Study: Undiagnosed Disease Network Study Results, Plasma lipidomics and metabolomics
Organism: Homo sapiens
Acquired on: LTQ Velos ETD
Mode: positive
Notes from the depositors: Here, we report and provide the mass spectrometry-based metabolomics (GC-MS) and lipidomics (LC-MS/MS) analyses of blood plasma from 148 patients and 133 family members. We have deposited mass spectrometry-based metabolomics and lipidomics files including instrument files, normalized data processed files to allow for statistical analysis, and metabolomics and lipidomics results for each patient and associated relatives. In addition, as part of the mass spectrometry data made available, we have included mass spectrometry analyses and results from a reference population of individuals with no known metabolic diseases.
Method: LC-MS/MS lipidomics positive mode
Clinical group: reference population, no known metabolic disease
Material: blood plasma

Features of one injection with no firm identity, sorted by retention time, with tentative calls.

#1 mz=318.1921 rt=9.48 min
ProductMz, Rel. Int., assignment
95.0856, 8, C7H11+
97.0648, 43, C6H9O+
99.0441, 100, C5H7O2+
101.0597, 12, C5H9O2+
109.0650, 4, C7H9O+
111.0442, 7, C6H7O2+
113.0599, 9, C6H9O2+
115.0756, 34, C6H11O2+
123.0807, 7, C8H11O+ (loss of C7H17NO5)
125.0601, 6, C7H9O2+ (loss of C8H19NO4)
141.0914, 7, C8H13O2+ (loss of C7H15NO4)
145.0494, 6, C6H9O4+ (loss of C9H19NO2)
157.0863, 41, C8H13O3+ (loss of C7H15NO3)
169.0862, 6, C9H13O3+ (loss of C6H15NO3)
318.1922, 8, C15H28NO6+ (precursor)
Annotation: C15H28NO6+; most likely C15H24O6 as [M+NH4]+. No structure assigned.
Ranked candidates for C15H24O6 [M+NH4]+: CC=COC1C(C2COC(C)(C)O2)OC2OC(C)(C)OC21 0.11; other 0.89

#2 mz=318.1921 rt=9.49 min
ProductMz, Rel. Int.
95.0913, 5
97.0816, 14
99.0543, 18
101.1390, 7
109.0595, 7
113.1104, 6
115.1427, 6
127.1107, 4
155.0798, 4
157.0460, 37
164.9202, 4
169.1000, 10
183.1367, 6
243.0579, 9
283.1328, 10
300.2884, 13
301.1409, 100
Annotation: Best ion formula, uncertain: C15H28NO6+. A better scan would help confirm this. Much of the strong signal is not assigned to this ion.

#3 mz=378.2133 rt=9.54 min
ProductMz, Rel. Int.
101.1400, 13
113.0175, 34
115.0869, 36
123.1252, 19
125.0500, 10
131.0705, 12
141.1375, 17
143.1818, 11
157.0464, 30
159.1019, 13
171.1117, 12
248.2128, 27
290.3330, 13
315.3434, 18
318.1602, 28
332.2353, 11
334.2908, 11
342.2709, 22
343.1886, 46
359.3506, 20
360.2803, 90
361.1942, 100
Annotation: Small ions: 159.1019 C8H15O3+, 131.0705 C6H11O3+, 115.0869 C5H11N2O+. No confident formula. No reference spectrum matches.

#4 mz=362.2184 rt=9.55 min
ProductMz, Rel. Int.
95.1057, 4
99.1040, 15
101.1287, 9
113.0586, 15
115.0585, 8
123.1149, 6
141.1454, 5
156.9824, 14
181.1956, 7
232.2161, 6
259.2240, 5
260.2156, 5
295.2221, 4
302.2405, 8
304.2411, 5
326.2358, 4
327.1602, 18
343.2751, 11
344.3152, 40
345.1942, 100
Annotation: Ion formula C17H32NO7+; adduct and structure open. A better scan would help confirm this.

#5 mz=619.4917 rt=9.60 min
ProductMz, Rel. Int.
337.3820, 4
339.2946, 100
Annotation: Best ion formula, uncertain: C36H68NaO6+. A better scan would help confirm this.

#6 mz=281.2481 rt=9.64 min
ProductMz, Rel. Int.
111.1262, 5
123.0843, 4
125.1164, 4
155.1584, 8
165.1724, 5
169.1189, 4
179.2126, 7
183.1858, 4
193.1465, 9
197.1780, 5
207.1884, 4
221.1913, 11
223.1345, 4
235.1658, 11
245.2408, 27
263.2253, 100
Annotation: Ion formula C18H33O2+; adduct and structure open. A better scan would help confirm this. Much of the strong signal is not assigned to this ion.

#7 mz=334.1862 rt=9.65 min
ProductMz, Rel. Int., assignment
97.0647, 86, C6H9O+
99.0441, 60, C5H7O2+
101.0597, 49, C5H9O2+
109.0642, 31, C7H9O+
111.0810, 23, C7H11O+
113.0599, 34, C6H9O2+
115.0753, 47, C6H11O2+
123.0805, 26, C8H11O+
131.0700, 27, C6H11O3+
157.0857, 31, C8H13O3+ (loss of C7H15NO4)
169.0858, 41, C9H13O3+ (loss of C6H15NO4)
215.1290, 100, C11H19O4+ (loss of C4H9NO3)
235.2041, 13, 
300.3498, 19, 
308.0447, 19, 
Annotation: C15H28NO7+; most likely C15H24O7 as [M+NH4]+. No structure assigned. A better scan would help confirm this.

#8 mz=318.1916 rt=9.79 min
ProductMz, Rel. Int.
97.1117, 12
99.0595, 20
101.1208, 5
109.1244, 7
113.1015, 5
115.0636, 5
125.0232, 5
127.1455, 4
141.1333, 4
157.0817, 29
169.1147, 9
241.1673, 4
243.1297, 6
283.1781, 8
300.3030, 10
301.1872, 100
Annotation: Ion formula C15H28NO6+; adduct and structure open. A better scan would help confirm this.

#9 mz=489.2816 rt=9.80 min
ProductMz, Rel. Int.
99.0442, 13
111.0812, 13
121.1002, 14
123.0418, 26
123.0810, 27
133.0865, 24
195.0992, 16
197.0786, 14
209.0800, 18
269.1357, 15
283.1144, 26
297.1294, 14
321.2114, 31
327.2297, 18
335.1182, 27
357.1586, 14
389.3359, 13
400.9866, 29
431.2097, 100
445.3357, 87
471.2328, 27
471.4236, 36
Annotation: Neutral losses: C6H10O5 to 327.2297. Small ions: 133.0865 C6H13O3+, 123.0810 C8H11O+, 111.0812 C7H11O+, 99.0442 C5H7O2+. Possible markers: 133.0865 (polyethylene glycol unit). No confident formula. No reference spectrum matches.

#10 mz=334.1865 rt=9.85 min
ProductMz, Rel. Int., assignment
97.0647, 74, C6H9O+
99.0440, 57, C5H7O2+
101.0593, 43, C5H9O2+
109.0650, 25, C7H9O+
111.0448, 24, C6H7O2+
111.0805, 16, C7H11O+
113.0597, 46, C6H9O2+
115.0753, 52, C6H11O2+
123.0801, 20, C8H11O+
125.0601, 24, C7H9O2+
128.8743, 11, 
131.0704, 39, C6H11O3+
154.1226, 12, C9H16NO+ (loss of C6H12O6)
157.0867, 23, C8H13O3+ (loss of C7H15NO4)
169.0861, 41, C9H13O3+ (loss of C6H15NO4)
215.1286, 85, C11H19O4+ (loss of C4H9NO3)
240.2724, 17, 
241.2729, 18, 
250.8460, 12, 
306.3540, 18, 
312.1989, 12, 
334.1878, 100, C15H28NO7+ (precursor)
Annotation: C15H28NO7+; most likely C15H24O7 as [M+NH4]+. No structure assigned. A better scan would help confirm this.

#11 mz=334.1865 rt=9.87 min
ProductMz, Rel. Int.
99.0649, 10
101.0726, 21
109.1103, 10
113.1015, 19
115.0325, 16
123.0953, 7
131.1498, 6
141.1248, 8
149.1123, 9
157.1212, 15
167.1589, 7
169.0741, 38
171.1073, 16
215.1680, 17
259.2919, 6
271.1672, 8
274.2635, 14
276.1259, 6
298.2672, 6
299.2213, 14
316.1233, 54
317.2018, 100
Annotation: Ion formula C15H28NO7+; adduct and structure open. A better scan would help confirm this. Much of the strong signal is not assigned to this ion.

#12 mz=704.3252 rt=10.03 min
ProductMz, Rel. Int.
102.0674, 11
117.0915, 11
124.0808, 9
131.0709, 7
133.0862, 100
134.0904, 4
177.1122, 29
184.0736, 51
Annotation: Small ions: 133.0862 C6H13O3+, 131.0709 C6H11O3+, 117.0915 C6H13O2+. Possible markers: 133.0862 (polyethylene glycol unit). No confident formula. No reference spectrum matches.

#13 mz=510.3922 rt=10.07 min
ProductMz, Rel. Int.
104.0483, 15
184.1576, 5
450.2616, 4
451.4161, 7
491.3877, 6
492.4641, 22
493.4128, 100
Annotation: Best ion formula, uncertain: C26H57NO6P+. Much of the strong signal is not assigned to this ion.

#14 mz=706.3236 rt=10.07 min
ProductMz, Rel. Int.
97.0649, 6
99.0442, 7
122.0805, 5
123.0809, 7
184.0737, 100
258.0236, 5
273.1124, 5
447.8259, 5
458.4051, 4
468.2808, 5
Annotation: Small ions: 123.0809 C8H11O+, 99.0442 C5H7O2+, 97.0649 C6H9O+. No confident formula. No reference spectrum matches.

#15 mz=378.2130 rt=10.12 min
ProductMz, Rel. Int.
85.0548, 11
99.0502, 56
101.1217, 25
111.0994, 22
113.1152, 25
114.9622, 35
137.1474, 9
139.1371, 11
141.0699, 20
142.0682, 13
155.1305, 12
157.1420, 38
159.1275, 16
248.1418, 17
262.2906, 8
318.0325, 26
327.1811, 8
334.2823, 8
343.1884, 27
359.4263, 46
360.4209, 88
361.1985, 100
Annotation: Small ions: 141.0699 C11H9+. No confident formula. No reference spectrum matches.
